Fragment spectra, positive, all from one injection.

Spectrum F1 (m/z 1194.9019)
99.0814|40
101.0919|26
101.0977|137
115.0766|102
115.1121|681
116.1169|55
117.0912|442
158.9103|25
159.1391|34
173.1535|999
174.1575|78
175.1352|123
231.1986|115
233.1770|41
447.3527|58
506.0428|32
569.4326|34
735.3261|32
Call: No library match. Formula: undetermined. Small ions: 173.1535 C10H21O2+, 117.0912 C6H13O2+, 115.1121 C7H15O+. RT 6.5 min.

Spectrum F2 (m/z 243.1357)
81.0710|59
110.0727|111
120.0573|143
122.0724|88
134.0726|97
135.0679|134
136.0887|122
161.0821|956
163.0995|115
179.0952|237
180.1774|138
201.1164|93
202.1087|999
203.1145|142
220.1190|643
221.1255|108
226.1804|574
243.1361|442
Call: Ion formula C12H15N6+; adduct and structure open. Another ion of the same compound would help confirm this. RT 6.5 min.

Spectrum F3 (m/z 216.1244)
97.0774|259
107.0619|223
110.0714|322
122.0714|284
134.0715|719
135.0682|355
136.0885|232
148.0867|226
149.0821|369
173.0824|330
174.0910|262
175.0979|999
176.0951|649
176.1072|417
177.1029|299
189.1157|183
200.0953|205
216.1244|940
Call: Ion formula probably C11H14N5+. The call may need more than this one scan. RT 6.6 min.

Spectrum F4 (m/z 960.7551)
83.0867|62
97.1018|206 <C7H13+>
99.0820|104
101.0976|154
111.1179|60
113.1327|396 <C8H17+>
115.0768|110
117.0912|999 <C6H13O2+>
118.0951|35
159.1405|29
171.1747|183 <C11H23O+>
175.1354|115 <C12H17N+•>
229.2196|157
233.1784|112 <C15H23NO+•>
287.2617|37
447.3551|118
542.0217|28
730.4083|31
Call: Ion C50H106NO15+, likely [M+NH4]+ of C50H102O15; structure open. This scan alone may not settle the call. Confidence 0.73. RT 6.6 min.

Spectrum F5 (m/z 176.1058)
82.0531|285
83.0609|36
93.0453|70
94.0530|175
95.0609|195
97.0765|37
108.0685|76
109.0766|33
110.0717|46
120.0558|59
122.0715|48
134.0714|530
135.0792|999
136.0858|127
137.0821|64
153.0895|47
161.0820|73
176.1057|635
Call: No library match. Formula: undetermined. Small ions: 161.0820 C8H9N4+, 137.0821 C6H9N4+, 134.0714 C7H8N3+, 120.0558 C6H6N3+. RT 6.6 min.

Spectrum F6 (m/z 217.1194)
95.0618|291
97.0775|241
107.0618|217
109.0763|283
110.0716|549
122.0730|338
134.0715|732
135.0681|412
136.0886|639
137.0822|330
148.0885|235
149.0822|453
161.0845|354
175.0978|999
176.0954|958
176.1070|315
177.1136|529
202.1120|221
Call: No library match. Formula: undetermined. Small ions: 149.0822 C7H9N4+, 137.0822 C6H9N4+, 134.0715 C7H8N3+, 110.0716 C5H8N3+, 109.0763 C6H9N2+. RT 6.7 min.

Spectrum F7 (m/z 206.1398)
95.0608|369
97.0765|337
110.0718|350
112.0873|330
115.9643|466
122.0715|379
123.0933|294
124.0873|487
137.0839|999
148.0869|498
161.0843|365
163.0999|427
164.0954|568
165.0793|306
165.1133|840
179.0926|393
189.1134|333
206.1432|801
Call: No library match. Formula: undetermined. Mass differences fit NH3 to 189.1134. Small ions: 165.1133 C8H13N4+, 148.0869 C8H10N3+, 124.0873 C6H10N3+, 122.0715 C6H8N3+, 112.0873 C5H10N3+, 97.0765 C5H9N2+, 95.0608 C5H7N2+. RT 6.7 min.

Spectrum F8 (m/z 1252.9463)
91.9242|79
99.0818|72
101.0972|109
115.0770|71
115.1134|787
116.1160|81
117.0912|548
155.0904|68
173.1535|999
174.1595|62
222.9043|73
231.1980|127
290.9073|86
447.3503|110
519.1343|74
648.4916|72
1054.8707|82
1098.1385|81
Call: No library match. Formula: undetermined. Small ions: 173.1535 C10H21O2+, 117.0912 C6H13O2+. RT 6.7 min.

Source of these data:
Listed for the study as a whole: Homo sapiens, environmental samples
MS platform: Orbitrap (Q-Exactive)
Preparation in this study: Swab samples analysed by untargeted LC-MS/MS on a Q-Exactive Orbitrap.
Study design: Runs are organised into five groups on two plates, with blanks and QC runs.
Run details: material: swab
